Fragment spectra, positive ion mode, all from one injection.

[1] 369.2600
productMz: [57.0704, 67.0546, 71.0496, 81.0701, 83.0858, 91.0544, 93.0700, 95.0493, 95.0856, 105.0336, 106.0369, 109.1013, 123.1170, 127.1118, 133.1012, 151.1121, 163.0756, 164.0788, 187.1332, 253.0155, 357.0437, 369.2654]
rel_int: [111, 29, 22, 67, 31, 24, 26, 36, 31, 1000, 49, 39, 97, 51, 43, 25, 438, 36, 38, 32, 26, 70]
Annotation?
Small ions: 123.1170 C9H15+, 81.0701 C6H9+, 57.0704 C4H9+. RT = 4.2 min

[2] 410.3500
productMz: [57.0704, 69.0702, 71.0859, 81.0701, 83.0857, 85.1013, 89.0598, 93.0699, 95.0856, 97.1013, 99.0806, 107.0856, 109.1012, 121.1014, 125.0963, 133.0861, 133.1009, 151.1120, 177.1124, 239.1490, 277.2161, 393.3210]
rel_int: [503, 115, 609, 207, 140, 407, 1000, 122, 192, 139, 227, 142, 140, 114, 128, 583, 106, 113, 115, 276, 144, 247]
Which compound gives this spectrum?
Ion C21H48NO6+, likely [M+NH4]+ of C21H44O6; structure open. A better scan would help confirm this. Estimated probability 0.78. RT = 4.2 min.
Peak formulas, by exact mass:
  m/z 393.3210 C21H45O6+
  m/z 239.1490 C10H23O6+
  m/z 151.1120 C10H15O+
  m/z 133.1009 C10H13+
  m/z 125.0963 C8H13O+
  m/z 121.1014 C9H13+
  m/z 109.1012 C8H13+
  m/z 107.0856 C8H11+
  m/z 99.0806 C6H11O+
  m/z 97.1013 C7H13+
  m/z 95.0856 C7H11+
  m/z 93.0699 C7H9+
  m/z 85.1013 C6H13+
  m/z 83.0857 C6H11+
  m/z 81.0701 C6H9+
  m/z 71.0859 C5H11+
  m/z 69.0702 C5H9+
  m/z 57.0704 C4H9+
Structure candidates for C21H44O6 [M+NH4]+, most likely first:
  2-[2-[2-[2-(2-undecoxyethoxy)ethoxy]ethoxy]ethoxy]ethanol, CCCCCCCCCCCOCCOCCOCCOCCOCCO, p=46%
  CC(C)CCCCCCCCOCCOCCOCCOCCOCCO, p=3%
  none of these, p=51%

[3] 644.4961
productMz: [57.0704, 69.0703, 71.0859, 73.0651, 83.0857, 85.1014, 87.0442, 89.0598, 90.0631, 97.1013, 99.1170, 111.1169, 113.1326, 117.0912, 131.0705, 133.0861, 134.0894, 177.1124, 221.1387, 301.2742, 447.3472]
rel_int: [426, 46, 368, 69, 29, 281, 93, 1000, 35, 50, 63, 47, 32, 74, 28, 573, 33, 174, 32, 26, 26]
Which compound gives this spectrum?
[M+NH4]+ of C32H66O11; a weak lead is CCCCCCCCCCCCOCCOCCOCCOCCOCCOCCOCCOCCOCCOCCO or something close to it. Estimated probability 0.54. RT = 4.3 min.
Peak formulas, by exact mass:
  m/z 177.1124 C8H17O4+
  m/z 133.0861 C6H13O3+
  m/z 117.0912 C6H13O2+
  m/z 111.1169 C8H15+
  m/z 99.1170 C7H15+
  m/z 97.1013 C7H13+
  m/z 89.0598 C4H9O2+
  m/z 87.0442 C4H7O2+
  m/z 85.1014 C6H13+
  m/z 73.0651 C4H9O+
  m/z 71.0859 C5H11+
  m/z 69.0703 C5H9+
  m/z 57.0704 C4H9+
Structure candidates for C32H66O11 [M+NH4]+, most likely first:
  CCCCCCCCCCCCOCCOCCOCCOCCOCCOCCOCCOCCOCCOCCO, p=54%
  none of these, p=46%

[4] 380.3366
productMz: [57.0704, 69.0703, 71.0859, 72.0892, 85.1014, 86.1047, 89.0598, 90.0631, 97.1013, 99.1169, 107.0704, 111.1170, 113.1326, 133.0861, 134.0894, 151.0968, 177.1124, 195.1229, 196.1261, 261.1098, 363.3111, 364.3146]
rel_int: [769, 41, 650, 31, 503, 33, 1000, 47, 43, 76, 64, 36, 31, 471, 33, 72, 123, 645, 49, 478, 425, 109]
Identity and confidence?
[M+NH4]+ of C20H42O5; probably 3,6,9,12-Tetraoxatetracosan-1-ol, CCCCCCCCCCCCOCCOCCOCCOCCO or a near isomer. Class: Organooxygen compounds. Estimated probability 0.78. RT = 4.3 min.
Peak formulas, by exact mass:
  m/z 363.3111 C20H43O5+
  m/z 195.1229 C8H19O5+
  m/z 151.0968 C6H15O4+
  m/z 107.0704 C4H11O3+
  m/z 99.1169 C7H15+
  m/z 97.1013 C7H13+
  m/z 85.1014 C6H13+
  m/z 71.0859 C5H11+
  m/z 69.0703 C5H9+
  m/z 57.0704 C4H9+
Structure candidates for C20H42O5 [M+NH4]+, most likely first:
  3,6,9,12-Tetraoxatetracosan-1-ol, CCCCCCCCCCCCOCCOCCOCCOCCO, p=78%
  2-[2-[2-[2-(5-methylundecoxy)ethoxy]ethoxy]ethoxy]ethanol, CCCCCCC(C)CCCCOCCOCCOCCOCCO, p=5%
  none of these, p=17%

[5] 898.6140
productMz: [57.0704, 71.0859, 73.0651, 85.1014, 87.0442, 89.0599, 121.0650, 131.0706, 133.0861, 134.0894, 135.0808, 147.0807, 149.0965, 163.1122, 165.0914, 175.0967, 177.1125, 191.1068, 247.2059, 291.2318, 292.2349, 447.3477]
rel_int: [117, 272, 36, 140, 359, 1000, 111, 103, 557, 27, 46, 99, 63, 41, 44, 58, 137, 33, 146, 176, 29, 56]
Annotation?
[M+NH4]+ of C45H84O16; a weak lead is CCCCCCCCCc1ccc(OCCOCCOCCOCCOCCOCCOCCOCCOCCOCCOCCOCCOCCOCCOCCO)cc1 or something close to it. Estimated probability 0.52. RT = 4.4 min.
Peak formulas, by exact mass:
  m/z 447.3477 C28H47O4+
  m/z 291.2318 C19H31O2+
  m/z 247.2059 C17H27O+
  m/z 177.1125 C8H17O4+
  m/z 175.0967 C8H15O4+
  m/z 165.0914 C10H13O2+
  m/z 163.1122 C11H15O+
  m/z 149.0965 C10H13O+
  m/z 147.0807 C10H11O+
  m/z 135.0808 C9H11O+
  m/z 133.0861 C6H13O3+
  m/z 131.0706 C6H11O3+
  m/z 121.0650 C8H9O+
  m/z 89.0599 C4H9O2+
  m/z 87.0442 C4H7O2+
  m/z 85.1014 C6H13+
  m/z 71.0859 C5H11+
  m/z 57.0704 C4H9+
Structure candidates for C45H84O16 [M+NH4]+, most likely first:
  CCCCCCCCCc1ccc(OCCOCCOCCOCCOCCOCCOCCOCCOCCOCCOCCOCCOCCOCCOCCO)cc1, p=39%
  CCC(C)CCC(CC)c1ccc(OCCOCCOCCOCCOCCOCCOCCOCCOCCOCCOCCOCCOCCOCCOCCO)cc1, p=4%
  none of these, p=57%

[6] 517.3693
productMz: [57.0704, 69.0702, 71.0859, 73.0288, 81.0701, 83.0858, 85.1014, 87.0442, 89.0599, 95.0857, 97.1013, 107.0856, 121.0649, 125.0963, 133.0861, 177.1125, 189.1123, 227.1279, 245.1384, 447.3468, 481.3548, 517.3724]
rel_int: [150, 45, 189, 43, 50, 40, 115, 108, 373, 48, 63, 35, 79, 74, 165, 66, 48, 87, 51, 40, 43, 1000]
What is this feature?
Ion C26H54NaO8+, likely [M+Na]+ of C26H54O8; structure open. This ion alone may not settle the call. Estimated probability 0.84. RT = 4.4 min.
Peak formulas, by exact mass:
  m/z 517.3724 C26H54NaO8+ precursor
  m/z 245.1384 C12H21O5+
  m/z 227.1279 C12H19O4+
  m/z 189.1123 C9H17O4+
  m/z 177.1125 C8H17O4+
  m/z 133.0861 C6H13O3+
  m/z 125.0963 C8H13O+
  m/z 121.0649 C8H9O+
  m/z 107.0856 C8H11+
  m/z 97.1013 C7H13+
  m/z 95.0857 C7H11+
  m/z 89.0599 C4H9O2+
  m/z 87.0442 C4H7O2+
  m/z 85.1014 C6H13+
  m/z 83.0858 C6H11+
  m/z 81.0701 C6H9+
  m/z 73.0288 C3H5O2+
  m/z 71.0859 C5H11+
  m/z 69.0702 C5H9+
  m/z 57.0704 C4H9+

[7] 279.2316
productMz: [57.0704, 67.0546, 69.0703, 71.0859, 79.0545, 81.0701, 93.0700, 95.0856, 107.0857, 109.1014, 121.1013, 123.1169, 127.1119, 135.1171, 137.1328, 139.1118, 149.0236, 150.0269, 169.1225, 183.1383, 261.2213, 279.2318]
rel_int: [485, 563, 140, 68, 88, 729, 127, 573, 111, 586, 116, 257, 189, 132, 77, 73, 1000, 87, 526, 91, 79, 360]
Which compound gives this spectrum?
The ion is C18H31O2+. Class: Fatty Acyls. Estimated probability 1.00. RT = 4.4 min.
Peak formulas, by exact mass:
  m/z 279.2318 C18H31O2+ precursor
  m/z 261.2213 C18H29O+
  m/z 183.1383 C11H19O2+
  m/z 169.1225 C10H17O2+
  m/z 139.1118 C9H15O+
  m/z 137.1328 C10H17+
  m/z 135.1171 C10H15+
  m/z 127.1119 C8H15O+
  m/z 123.1169 C9H15+
  m/z 121.1013 C9H13+
  m/z 109.1014 C8H13+
  m/z 107.0857 C8H11+
  m/z 95.0856 C7H11+
  m/z 93.0700 C7H9+
  m/z 81.0701 C6H9+
  m/z 79.0545 C6H7+
  m/z 71.0859 C5H11+
  m/z 69.0703 C5H9+
  m/z 67.0546 C5H7+
  m/z 57.0704 C4H9+

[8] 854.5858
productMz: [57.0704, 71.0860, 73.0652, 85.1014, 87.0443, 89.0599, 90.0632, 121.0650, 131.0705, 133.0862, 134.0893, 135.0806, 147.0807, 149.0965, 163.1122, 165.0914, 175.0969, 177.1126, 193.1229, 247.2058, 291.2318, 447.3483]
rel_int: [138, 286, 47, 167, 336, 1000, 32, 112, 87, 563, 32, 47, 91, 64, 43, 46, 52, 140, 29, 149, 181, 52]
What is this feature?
[M+NH4]+ of C43H80O15; a weak lead is CCCCCCCCCc1ccc(OCCOCCOCCOCCOCCOCCOCCOCCOCCOCCOCCOCCOCCOCCO)cc1 or something close to it. Estimated probability 0.52. RT = 4.4 min.
Peak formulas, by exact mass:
  m/z 447.3483 C28H47O4+
  m/z 291.2318 C19H31O2+
  m/z 247.2058 C17H27O+
  m/z 177.1126 C8H17O4+
  m/z 175.0969 C8H15O4+
  m/z 165.0914 C10H13O2+
  m/z 163.1122 C11H15O+
  m/z 149.0965 C10H13O+
  m/z 147.0807 C10H11O+
  m/z 135.0806 C9H11O+
  m/z 133.0862 C6H13O3+
  m/z 131.0705 C6H11O3+
  m/z 121.0650 C8H9O+
  m/z 89.0599 C4H9O2+
  m/z 87.0443 C4H7O2+
  m/z 85.1014 C6H13+
  m/z 73.0652 C4H9O+
  m/z 71.0860 C5H11+
  m/z 57.0704 C4H9+
Structure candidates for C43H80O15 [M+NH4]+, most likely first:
  CCCCCCCCCc1ccc(OCCOCCOCCOCCOCCOCCOCCOCCOCCOCCOCCOCCOCCOCCO)cc1, p=33%
  CCC(C)CCC(CC)c1ccc(OCCOCCOCCOCCOCCOCCOCCOCCOCCOCCOCCOCCOCCOCCO)cc1, p=6%
  CCCCCCC(C)(C)c1ccc(OCCOCCOCCOCCOCCOCCOCCOCCOCCOCCOCCOCCOCCOCCO)cc1, p=4%
  none of these, p=57%

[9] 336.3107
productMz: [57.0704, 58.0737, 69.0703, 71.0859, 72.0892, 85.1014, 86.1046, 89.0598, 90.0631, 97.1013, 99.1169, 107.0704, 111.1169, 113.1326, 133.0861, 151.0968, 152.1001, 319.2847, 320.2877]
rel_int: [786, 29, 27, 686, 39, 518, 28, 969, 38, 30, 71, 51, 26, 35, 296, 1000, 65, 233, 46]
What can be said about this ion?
[M+NH4]+ of C18H38O4; probably Triethylene Glycol Monododecyl Ether, CCCCCCCCCCCCOCCOCCOCCO or a near isomer. Class: Organooxygen compounds. Estimated probability 0.79. RT = 4.4 min.
Peak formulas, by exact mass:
  m/z 319.2847 C18H39O4+
  m/z 151.0968 C6H15O4+
  m/z 107.0704 C4H11O3+
  m/z 99.1169 C7H15+
  m/z 85.1014 C6H13+
  m/z 71.0859 C5H11+
  m/z 57.0704 C4H9+
Structure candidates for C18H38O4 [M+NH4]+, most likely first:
  Triethylene Glycol Monododecyl Ether, CCCCCCCCCCCCOCCOCCOCCO, p=79%
  2-[2-[2-(10-methylundecoxy)ethoxy]ethoxy]ethanol, CC(C)CCCCCCCCCOCCOCCOCCO, p=3%
  none of these, p=18%

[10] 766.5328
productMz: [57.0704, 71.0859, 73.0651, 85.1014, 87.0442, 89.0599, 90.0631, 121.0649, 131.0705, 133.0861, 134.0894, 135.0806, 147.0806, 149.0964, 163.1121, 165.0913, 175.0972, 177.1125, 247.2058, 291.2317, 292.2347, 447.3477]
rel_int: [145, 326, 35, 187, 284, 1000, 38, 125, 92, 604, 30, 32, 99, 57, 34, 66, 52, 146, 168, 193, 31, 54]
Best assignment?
[M+NH4]+ of C39H72O13; a weak lead is CCCCCCCCCc1ccc(OCCOCCOCCOCCOCCOCCOCCOCCOCCOCCOCCOCCO)cc1 or something close to it. Estimated probability 0.52. RT = 4.4 min.
Peak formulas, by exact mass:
  m/z 291.2317 C19H31O2+
  m/z 247.2058 C17H27O+
  m/z 177.1125 C8H17O4+
  m/z 175.0972 C8H15O4+
  m/z 165.0913 C10H13O2+
  m/z 149.0964 C10H13O+
  m/z 147.0806 C10H11O+
  m/z 133.0861 C6H13O3+
  m/z 131.0705 C6H11O3+
  m/z 121.0649 C8H9O+
  m/z 89.0599 C4H9O2+
  m/z 87.0442 C4H7O2+
  m/z 85.1014 C6H13+
  m/z 71.0859 C5H11+
  m/z 57.0704 C4H9+
Structure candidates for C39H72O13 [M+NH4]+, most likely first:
  CCCCCCCCCc1ccc(OCCOCCOCCOCCOCCOCCOCCOCCOCCOCCOCCOCCO)cc1, p=33%
  CCCCCCC(C)(C)c1ccc(OCCOCCOCCOCCOCCOCCOCCOCCOCCOCCOCCOCCO)cc1, p=4%
  none of these, p=63%

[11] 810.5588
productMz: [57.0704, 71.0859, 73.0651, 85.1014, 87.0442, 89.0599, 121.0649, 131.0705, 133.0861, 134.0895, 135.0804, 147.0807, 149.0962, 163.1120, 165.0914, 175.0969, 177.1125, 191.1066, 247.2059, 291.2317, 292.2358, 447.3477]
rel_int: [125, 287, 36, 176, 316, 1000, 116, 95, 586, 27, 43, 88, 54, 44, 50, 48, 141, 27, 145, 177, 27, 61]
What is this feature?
[M+NH4]+ of C41H76O14; a weak lead is CCCCCCCCCc1ccc(OCCOCCOCCOCCOCCOCCOCCOCCOCCOCCOCCOCCOCCO)cc1 or something close to it. Estimated probability 0.52. RT = 4.4 min.
Peak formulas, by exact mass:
  m/z 291.2317 C19H31O2+
  m/z 247.2059 C17H27O+
  m/z 177.1125 C8H17O4+
  m/z 175.0969 C8H15O4+
  m/z 165.0914 C10H13O2+
  m/z 163.1120 C11H15O+
  m/z 149.0962 C10H13O+
  m/z 147.0807 C10H11O+
  m/z 135.0804 C9H11O+
  m/z 133.0861 C6H13O3+
  m/z 131.0705 C6H11O3+
  m/z 121.0649 C8H9O+
  m/z 89.0599 C4H9O2+
  m/z 87.0442 C4H7O2+
  m/z 85.1014 C6H13+
  m/z 71.0859 C5H11+
  m/z 57.0704 C4H9+
Structure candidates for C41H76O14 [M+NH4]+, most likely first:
  CCCCCCCCCc1ccc(OCCOCCOCCOCCOCCOCCOCCOCCOCCOCCOCCOCCOCCO)cc1, p=23%
  CCCCCCC(C)(C)c1ccc(OCCOCCOCCOCCOCCOCCOCCOCCOCCOCCOCCOCCOCCO)cc1, p=5%
  CCC(C)CCC(CC)c1ccc(OCCOCCOCCOCCOCCOCCOCCOCCOCCOCCOCCOCCOCCO)cc1, p=5%
  CCCCCC(C)(CC)c1ccc(OCCOCCOCCOCCOCCOCCOCCOCCOCCOCCOCCOCCOCCO)cc1, p=3%
  none of these, p=64%

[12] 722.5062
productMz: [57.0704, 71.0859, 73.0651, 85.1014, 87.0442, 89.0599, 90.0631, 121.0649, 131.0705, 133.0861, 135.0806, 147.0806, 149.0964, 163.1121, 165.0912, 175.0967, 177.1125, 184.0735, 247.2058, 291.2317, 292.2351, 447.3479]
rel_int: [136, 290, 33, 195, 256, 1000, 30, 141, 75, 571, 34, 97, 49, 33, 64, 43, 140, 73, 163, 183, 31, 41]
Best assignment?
[M+NH4]+ of C37H68O12; a weak lead is CCCCCCCCCc1ccc(OCCOCCOCCOCCOCCOCCOCCOCCOCCOCCOCCO)cc1 or something close to it. Class: Phenol ethers. Estimated probability 0.53. RT = 4.4 min.
Peak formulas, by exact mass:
  m/z 291.2317 C19H31O2+
  m/z 247.2058 C17H27O+
  m/z 177.1125 C8H17O4+
  m/z 175.0967 C8H15O4+
  m/z 165.0912 C10H13O2+
  m/z 149.0964 C10H13O+
  m/z 147.0806 C10H11O+
  m/z 133.0861 C6H13O3+
  m/z 131.0705 C6H11O3+
  m/z 121.0649 C8H9O+
  m/z 89.0599 C4H9O2+
  m/z 87.0442 C4H7O2+
  m/z 85.1014 C6H13+
  m/z 71.0859 C5H11+
  m/z 57.0704 C4H9+
Structure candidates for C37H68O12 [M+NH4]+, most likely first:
  CCCCCCCCCc1ccc(OCCOCCOCCOCCOCCOCCOCCOCCOCCOCCOCCO)cc1, p=37%
  CCCCCCC(C)(C)c1ccc(OCCOCCOCCOCCOCCOCCOCCOCCOCCOCCOCCO)cc1, p=11%
  CCC(C)CCC(CC)c1ccc(OCCOCCOCCOCCOCCOCCOCCOCCOCCOCCOCCO)cc1, p=6%
  none of these, p=46%

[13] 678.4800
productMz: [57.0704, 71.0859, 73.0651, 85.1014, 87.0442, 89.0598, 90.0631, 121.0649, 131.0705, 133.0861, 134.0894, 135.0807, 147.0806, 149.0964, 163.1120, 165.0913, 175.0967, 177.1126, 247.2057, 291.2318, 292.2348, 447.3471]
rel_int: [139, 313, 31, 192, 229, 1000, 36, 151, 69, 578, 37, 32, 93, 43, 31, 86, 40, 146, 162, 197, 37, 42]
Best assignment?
[M+NH4]+ of C35H64O11; a weak lead is CCCCCCCCCc1ccc(OCCOCCOCCOCCOCCOCCOCCOCCOCCOCCO)cc1 or something close to it. Estimated probability 0.52. RT = 4.4 min.
Peak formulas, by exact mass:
  m/z 291.2318 C19H31O2+
  m/z 247.2057 C17H27O+
  m/z 177.1126 C8H17O4+
  m/z 175.0967 C8H15O4+
  m/z 165.0913 C10H13O2+
  m/z 149.0964 C10H13O+
  m/z 147.0806 C10H11O+
  m/z 133.0861 C6H13O3+
  m/z 131.0705 C6H11O3+
  m/z 121.0649 C8H9O+
  m/z 89.0598 C4H9O2+
  m/z 87.0442 C4H7O2+
  m/z 85.1014 C6H13+
  m/z 71.0859 C5H11+
  m/z 57.0704 C4H9+
Structure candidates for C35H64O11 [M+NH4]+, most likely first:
  CCCCCCCCCc1ccc(OCCOCCOCCOCCOCCOCCOCCOCCOCCOCCO)cc1, p=18%
  CCCCCCC(C)(C)c1ccc(OCCOCCOCCOCCOCCOCCOCCOCCOCCOCCO)cc1, p=14%
  CC(C)CC(C)CC(C)c1ccc(OCCOCCOCCOCCOCCOCCOCCOCCOCCOCCO)cc1, p=6%
  none of these, p=62%

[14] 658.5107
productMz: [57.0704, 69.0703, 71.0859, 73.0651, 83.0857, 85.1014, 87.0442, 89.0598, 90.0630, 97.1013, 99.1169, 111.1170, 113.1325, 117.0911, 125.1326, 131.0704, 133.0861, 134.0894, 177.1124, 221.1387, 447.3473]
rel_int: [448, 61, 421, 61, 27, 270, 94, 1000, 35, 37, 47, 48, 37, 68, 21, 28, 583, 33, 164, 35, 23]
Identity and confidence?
[M+NH4]+ of C33H68O11; a weak lead is C13-Alcohol-10-ethoxylate, CCCCCCCCCCCCCOCCOCCOCCOCCOCCOCCOCCOCCOCCOCCO or something close to it. Class: Organooxygen compounds. Estimated probability 0.53. RT = 4.5 min.
Peak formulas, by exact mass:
  m/z 177.1124 C8H17O4+
  m/z 133.0861 C6H13O3+
  m/z 117.0911 C6H13O2+
  m/z 111.1170 C8H15+
  m/z 99.1169 C7H15+
  m/z 89.0598 C4H9O2+
  m/z 87.0442 C4H7O2+
  m/z 85.1014 C6H13+
  m/z 73.0651 C4H9O+
  m/z 71.0859 C5H11+
  m/z 69.0703 C5H9+
  m/z 57.0704 C4H9+
Structure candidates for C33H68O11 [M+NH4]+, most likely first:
  C13-Alcohol-10-ethoxylate, CCCCCCCCCCCCCOCCOCCOCCOCCOCCOCCOCCOCCOCCOCCO, p=38%
  CC(C)CCCCCCCCCCOCCOCCOCCOCCOCCOCCOCCOCCOCCOCCO, p=4%
  none of these, p=58%

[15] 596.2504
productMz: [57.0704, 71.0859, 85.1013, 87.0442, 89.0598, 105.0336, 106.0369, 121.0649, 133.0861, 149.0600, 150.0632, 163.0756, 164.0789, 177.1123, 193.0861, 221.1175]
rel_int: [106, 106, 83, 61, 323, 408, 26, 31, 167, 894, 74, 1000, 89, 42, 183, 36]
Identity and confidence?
Ion C32H38NO10+, likely [M+NH4]+ of C32H34O10; structure open. Estimated probability 0.90. RT = 4.5 min.
Peak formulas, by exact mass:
  m/z 193.0861 C11H13O3+
  m/z 177.1123 C8H17O4+
  m/z 163.0756 C10H11O2+
  m/z 149.0600 C9H9O2+
  m/z 133.0861 C6H13O3+
  m/z 105.0336 C7H5O+
  m/z 89.0598 C4H9O2+
  m/z 87.0442 C4H7O2+
  m/z 85.1013 C6H13+
  m/z 71.0859 C5H11+
  m/z 57.0704 C4H9+

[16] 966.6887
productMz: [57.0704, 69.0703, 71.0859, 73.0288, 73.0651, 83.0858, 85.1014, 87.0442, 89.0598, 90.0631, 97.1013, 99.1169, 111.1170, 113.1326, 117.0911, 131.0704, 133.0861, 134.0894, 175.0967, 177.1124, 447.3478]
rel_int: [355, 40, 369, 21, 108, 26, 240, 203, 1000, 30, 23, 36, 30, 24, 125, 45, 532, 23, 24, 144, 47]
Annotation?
Ion C47H100NO18+, likely [M+NH4]+ of C47H96O18; structure open. Estimated probability 0.71. RT = 4.5 min.
Peak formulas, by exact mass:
  m/z 447.3478 C28H47O4+
  m/z 177.1124 C8H17O4+
  m/z 133.0861 C6H13O3+
  m/z 131.0704 C6H11O3+
  m/z 117.0911 C6H13O2+
  m/z 89.0598 C4H9O2+
  m/z 87.0442 C4H7O2+
  m/z 85.1014 C6H13+
  m/z 73.0651 C4H9O+
  m/z 71.0859 C5H11+
  m/z 69.0703 C5H9+
  m/z 57.0704 C4H9+
Structure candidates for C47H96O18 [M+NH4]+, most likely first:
  CCCCCCCCCCCCCOCCOCCOCCOCCOCCOCCOCCOCCOCCOCCOCCOCCOCCOCCOCCOCCOCCO, p=20%
  CC(C)CCCCCCCCCCOCCOCCOCCOCCOCCOCCOCCOCCOCCOCCOCCOCCOCCOCCOCCOCCOCCO, p=12%
  none of these, p=68%

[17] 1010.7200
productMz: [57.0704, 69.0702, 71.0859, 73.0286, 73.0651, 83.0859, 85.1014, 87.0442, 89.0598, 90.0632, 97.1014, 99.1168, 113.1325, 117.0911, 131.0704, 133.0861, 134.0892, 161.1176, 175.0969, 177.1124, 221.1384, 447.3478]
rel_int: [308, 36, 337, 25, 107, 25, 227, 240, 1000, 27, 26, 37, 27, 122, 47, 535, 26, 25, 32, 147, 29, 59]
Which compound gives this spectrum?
Ion C49H104NO19+, likely [M+NH4]+ of C49H100O19; structure open. Estimated probability 0.84. RT = 4.5 min.
Peak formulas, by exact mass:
  m/z 447.3478 C28H47O4+
  m/z 177.1124 C8H17O4+
  m/z 133.0861 C6H13O3+
  m/z 131.0704 C6H11O3+
  m/z 117.0911 C6H13O2+
  m/z 89.0598 C4H9O2+
  m/z 87.0442 C4H7O2+
  m/z 85.1014 C6H13+
  m/z 73.0651 C4H9O+
  m/z 71.0859 C5H11+
  m/z 57.0704 C4H9+
Structure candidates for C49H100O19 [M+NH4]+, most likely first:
  CCCCCCCCCCCCCOCCOCCOCCOCCOCCOCCOCCOCCOCCOCCOCCOCCOCCOCCOCCOCCOCCOCCO, p=18%
  CC(C)CCCCCCCCCCOCCOCCOCCOCCOCCOCCOCCOCCOCCOCCOCCOCCOCCOCCOCCOCCOCCOCCO, p=5%
  none of these, p=77%

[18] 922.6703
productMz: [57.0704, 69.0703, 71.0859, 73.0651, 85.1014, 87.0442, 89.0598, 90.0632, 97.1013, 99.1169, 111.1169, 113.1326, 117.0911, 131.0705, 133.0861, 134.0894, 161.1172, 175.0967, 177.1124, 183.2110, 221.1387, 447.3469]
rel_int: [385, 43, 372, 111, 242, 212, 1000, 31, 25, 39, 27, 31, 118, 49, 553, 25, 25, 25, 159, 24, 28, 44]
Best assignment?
[M+NH4]+ of C45H92O17; a weak lead is CCCCCCCCCCCCCOCCOCCOCCOCCOCCOCCOCCOCCOCCOCCOCCOCCOCCOCCOCCOCCO or something close to it. Estimated probability 0.51. RT = 4.5 min.
Peak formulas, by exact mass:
  m/z 447.3469 C28H47O4+
  m/z 177.1124 C8H17O4+
  m/z 133.0861 C6H13O3+
  m/z 131.0705 C6H11O3+
  m/z 117.0911 C6H13O2+
  m/z 89.0598 C4H9O2+
  m/z 87.0442 C4H7O2+
  m/z 85.1014 C6H13+
  m/z 73.0651 C4H9O+
  m/z 71.0859 C5H11+
  m/z 69.0703 C5H9+
  m/z 57.0704 C4H9+
Structure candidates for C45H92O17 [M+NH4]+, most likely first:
  CCCCCCCCCCCCCOCCOCCOCCOCCOCCOCCOCCOCCOCCOCCOCCOCCOCCOCCOCCOCCO, p=33%
  CC(C)CCCCCCCCCCOCCOCCOCCOCCOCCOCCOCCOCCOCCOCCOCCOCCOCCOCCOCCOCCO, p=9%
  none of these, p=58%

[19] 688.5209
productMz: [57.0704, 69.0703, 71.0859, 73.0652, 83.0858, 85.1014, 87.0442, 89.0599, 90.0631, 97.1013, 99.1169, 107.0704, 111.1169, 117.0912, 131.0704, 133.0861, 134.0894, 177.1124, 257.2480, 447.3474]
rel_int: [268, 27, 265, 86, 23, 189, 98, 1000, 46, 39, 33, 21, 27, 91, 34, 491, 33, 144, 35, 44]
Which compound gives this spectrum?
[M+NH4]+ of C34H70O12; a weak lead is CCCCCCCCCCCCOCCOCCOCCOCCOCCOCCOCCOCCOCCOCCOCCO or something close to it. Class: Organooxygen compounds. Estimated probability 0.57. RT = 4.5 min.
Peak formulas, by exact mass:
  m/z 177.1124 C8H17O4+
  m/z 133.0861 C6H13O3+
  m/z 117.0912 C6H13O2+
  m/z 89.0599 C4H9O2+
  m/z 87.0442 C4H7O2+
  m/z 85.1014 C6H13+
  m/z 73.0652 C4H9O+
  m/z 71.0859 C5H11+
  m/z 57.0704 C4H9+
Structure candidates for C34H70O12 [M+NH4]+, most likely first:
  CCCCCCCCCCCCOCCOCCOCCOCCOCCOCCOCCOCCOCCOCCOCCO, p=57%
  none of these, p=43%

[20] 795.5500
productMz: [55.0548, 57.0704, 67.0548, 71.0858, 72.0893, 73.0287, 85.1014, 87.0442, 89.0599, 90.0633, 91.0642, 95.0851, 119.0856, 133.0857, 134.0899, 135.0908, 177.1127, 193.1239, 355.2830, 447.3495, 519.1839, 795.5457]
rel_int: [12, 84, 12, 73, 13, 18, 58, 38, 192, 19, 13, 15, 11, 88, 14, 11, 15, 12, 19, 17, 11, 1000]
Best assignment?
Best ion formula, uncertain: C39H80NaO14+. This ion alone may not settle the call. Estimated probability 0.56. RT = 4.6 min.
Peak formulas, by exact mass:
  m/z 795.5457 C39H80NaO14+ precursor
  m/z 177.1127 C8H17O4+
  m/z 133.0857 C6H13O3+
  m/z 119.0856 C9H11+
  m/z 95.0851 C7H11+
  m/z 89.0599 C4H9O2+
  m/z 87.0442 C4H7O2+
  m/z 85.1014 C6H13+
  m/z 73.0287 C3H5O2+
  m/z 71.0858 C5H11+
  m/z 67.0548 C5H7+
  m/z 57.0704 C4H9+
  m/z 55.0548 C4H7+

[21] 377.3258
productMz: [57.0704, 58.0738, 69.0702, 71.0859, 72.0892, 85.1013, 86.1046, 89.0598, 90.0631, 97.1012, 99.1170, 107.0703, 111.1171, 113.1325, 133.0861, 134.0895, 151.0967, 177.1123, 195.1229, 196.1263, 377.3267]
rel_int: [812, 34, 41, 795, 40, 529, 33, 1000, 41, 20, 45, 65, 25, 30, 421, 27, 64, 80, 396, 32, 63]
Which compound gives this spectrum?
[M+H]+ of C21H44O5; a weak lead is 2-[2-[2-(2-tridecoxyethoxy)ethoxy]ethoxy]ethanol, CCCCCCCCCCCCCOCCOCCOCCOCCO or something close to it. Estimated probability 0.58. RT = 4.6 min.
Peak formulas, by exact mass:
  m/z 377.3267 C21H45O5+ precursor
  m/z 195.1229 C8H19O5+
  m/z 151.0967 C6H15O4+
  m/z 107.0703 C4H11O3+
  m/z 99.1170 C7H15+
  m/z 85.1013 C6H13+
  m/z 71.0859 C5H11+
  m/z 69.0702 C5H9+
  m/z 57.0704 C4H9+
Structure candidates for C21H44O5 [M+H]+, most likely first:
  2-[2-[2-(2-tridecoxyethoxy)ethoxy]ethoxy]ethanol, CCCCCCCCCCCCCOCCOCCOCCOCCO, p=58%
  none of these, p=42%

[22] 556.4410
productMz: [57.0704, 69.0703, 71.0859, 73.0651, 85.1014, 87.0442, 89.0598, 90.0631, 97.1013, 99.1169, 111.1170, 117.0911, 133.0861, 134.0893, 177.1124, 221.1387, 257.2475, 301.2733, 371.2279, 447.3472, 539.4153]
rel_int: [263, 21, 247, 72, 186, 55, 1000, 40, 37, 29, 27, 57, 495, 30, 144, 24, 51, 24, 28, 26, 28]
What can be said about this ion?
[M+NH4]+ of C28H58O9; probably Octaethylene glycol monododecyl ether, CCCCCCCCCCCCOCCOCCOCCOCCOCCOCCOCCOCCO or a near isomer. Estimated probability 0.74. RT = 4.6 min.
Peak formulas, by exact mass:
  m/z 257.2475 C16H33O2+
  m/z 177.1124 C8H17O4+
  m/z 133.0861 C6H13O3+
  m/z 117.0911 C6H13O2+
  m/z 89.0598 C4H9O2+
  m/z 87.0442 C4H7O2+
  m/z 85.1014 C6H13+
  m/z 73.0651 C4H9O+
  m/z 71.0859 C5H11+
  m/z 57.0704 C4H9+
Structure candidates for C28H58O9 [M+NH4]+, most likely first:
  Octaethylene glycol monododecyl ether, CCCCCCCCCCCCOCCOCCOCCOCCOCCOCCOCCOCCO, p=74%
  none of these, p=26%

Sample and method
Species: Homo sapiens
MS platform: Q Exactive
Sample metadata: time: day 3; extract: ethanol-water (9:1); method: C18 reverse phase, positive ESI, Q Exactive; material: arm skin swab
MassIVE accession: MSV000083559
